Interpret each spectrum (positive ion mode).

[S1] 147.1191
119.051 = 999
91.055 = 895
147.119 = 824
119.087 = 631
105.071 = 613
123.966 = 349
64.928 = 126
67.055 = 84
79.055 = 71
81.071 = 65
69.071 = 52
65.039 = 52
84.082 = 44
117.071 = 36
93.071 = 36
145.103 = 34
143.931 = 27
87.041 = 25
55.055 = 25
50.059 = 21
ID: Losses from the precursor: C2H4 to 119.087, C3H6 to 105.071, C4H8 to 91.055. By mass alone: 91.055 C7H7+, 81.071 C6H9+, 79.055 C6H7+, 69.071 C5H9+, 67.055 C5H7+, 65.039 C5H5+. Often a marker: 91.055 (benzyl or tropylium); isomers are possible. No confident formula. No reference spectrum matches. Observed at 4.7 min.

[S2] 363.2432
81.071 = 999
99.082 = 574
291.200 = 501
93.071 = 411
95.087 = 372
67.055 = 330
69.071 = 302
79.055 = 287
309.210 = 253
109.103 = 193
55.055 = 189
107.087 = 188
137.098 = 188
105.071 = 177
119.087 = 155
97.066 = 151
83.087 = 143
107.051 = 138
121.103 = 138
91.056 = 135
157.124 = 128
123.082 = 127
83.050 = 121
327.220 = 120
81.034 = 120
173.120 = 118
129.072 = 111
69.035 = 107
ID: By mass alone: 99.082 C6H11O+, 95.087 C7H11+, 93.071 C7H9+, 81.071 C6H9+, 79.055 C6H7+, 69.071 C5H9+, 67.055 C5H7+, 55.055 C4H7+. Formula candidates: C24H31N2O+ (score 0.66, explains 80%). The first would be C24H30N2O as [M+H]+. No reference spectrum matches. Observed at 4.6 min.

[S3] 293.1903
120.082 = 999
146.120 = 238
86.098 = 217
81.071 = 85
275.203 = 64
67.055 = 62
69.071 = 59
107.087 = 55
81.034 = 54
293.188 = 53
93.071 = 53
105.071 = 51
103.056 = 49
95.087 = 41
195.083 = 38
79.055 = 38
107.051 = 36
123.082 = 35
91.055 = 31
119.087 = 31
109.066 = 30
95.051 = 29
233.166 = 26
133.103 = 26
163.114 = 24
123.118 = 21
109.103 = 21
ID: By mass alone: 107.087 C8H11+, 105.071 C8H9+, 93.071 C7H9+, 86.098 C5H12N+, 81.071 C6H9+, 81.034 C5H5O+, 69.071 C5H9+, 67.055 C5H7+. Often a marker: 86.098 (leucine or isoleucine immonium); isomers are possible. No confident formula. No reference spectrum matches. Observed at 4.7 min.

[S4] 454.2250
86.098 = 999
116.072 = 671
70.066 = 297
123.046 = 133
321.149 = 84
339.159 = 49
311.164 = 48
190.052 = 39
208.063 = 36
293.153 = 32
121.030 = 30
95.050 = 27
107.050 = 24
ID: By mass alone: 86.098 C5H12N+, 70.066 C4H8N+. Often a marker: 86.098 (leucine or isoleucine immonium), 70.066 (proline immonium); isomers are possible. No confident formula. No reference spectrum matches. Observed at 4.7 min.

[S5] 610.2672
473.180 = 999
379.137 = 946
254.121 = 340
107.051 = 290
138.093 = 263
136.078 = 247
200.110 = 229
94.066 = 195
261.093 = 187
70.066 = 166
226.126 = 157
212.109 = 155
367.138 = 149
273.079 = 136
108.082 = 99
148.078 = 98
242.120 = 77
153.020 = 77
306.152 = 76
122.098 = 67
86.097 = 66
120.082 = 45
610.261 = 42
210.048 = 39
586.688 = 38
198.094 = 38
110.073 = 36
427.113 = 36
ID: By mass alone: 94.066 C6H8N+, 86.097 C5H12N+, 70.066 C4H8N+. Often a marker: 70.066 (proline immonium); isomers are possible. No confident formula. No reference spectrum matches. Observed at 4.6 min.

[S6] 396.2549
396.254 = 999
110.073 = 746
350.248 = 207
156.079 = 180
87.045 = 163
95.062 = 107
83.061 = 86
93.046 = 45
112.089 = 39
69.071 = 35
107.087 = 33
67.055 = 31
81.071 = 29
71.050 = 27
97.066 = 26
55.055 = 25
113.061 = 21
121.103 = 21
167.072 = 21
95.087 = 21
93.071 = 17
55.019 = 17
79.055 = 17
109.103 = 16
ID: Losses from the precursor: CH2O2 to 350.248. By mass alone: 95.062 C5H7N2+, 87.045 C4H7O2+, 83.061 C4H7N2+. No confident formula. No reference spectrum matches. Observed at 4.6 min.

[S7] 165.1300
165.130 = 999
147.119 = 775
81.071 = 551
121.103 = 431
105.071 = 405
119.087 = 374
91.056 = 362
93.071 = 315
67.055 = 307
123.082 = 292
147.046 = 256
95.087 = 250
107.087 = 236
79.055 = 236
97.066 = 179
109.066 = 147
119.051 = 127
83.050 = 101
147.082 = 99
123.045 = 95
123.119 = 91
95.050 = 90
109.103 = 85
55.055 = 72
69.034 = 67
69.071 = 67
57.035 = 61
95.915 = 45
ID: Losses from the precursor: H2O to 147.119, C3H6 to 123.082, C2H6O to 119.087, C5H8 to 97.066. By mass alone: 107.087 C8H11+, 105.071 C8H9+, 97.066 C6H9O+, 95.087 C7H11+, 93.071 C7H9+, 81.071 C6H9+, 79.055 C6H7+, 67.055 C5H7+. No confident formula. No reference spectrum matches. Observed at 4.7 min.

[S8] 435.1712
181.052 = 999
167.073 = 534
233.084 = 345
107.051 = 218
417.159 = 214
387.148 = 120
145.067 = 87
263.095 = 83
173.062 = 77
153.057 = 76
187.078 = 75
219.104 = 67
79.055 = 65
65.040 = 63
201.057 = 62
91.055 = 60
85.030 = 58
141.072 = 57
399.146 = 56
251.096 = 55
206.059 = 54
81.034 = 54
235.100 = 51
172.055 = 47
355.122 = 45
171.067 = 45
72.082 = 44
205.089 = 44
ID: Losses from the precursor: H2O to 417.159. By mass alone: 91.055 C7H7+, 85.030 C4H5O2+, 81.034 C5H5O+, 79.055 C6H7+, 65.040 C5H5+. No confident formula. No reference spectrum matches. Observed at 4.7 min.

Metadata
Organism or sample type: Mus musculus
Instrument: Q Exactive
Project: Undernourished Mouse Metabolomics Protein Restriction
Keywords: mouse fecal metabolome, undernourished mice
